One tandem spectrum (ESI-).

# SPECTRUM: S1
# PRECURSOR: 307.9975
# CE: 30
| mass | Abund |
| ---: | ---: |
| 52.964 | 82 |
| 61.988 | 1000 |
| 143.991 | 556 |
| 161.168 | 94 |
Likely salt cluster ion: C6H9NO9Na3-. It comes off at 25.3 min.

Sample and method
Species: Caenorhabditis elegans
MS platform: Thermo Orbitrap ID-X Tribrid
Preparation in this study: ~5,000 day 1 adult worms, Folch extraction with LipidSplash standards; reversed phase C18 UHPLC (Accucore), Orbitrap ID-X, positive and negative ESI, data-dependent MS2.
Medium: NGM plates with OP50, 51 mM NaCl
Genotype: osm-8(dr170) mutant
Method: negative mode lipidomics, C18
Material: whole worms (day 1 adults)
Time: day 1 adult
Project: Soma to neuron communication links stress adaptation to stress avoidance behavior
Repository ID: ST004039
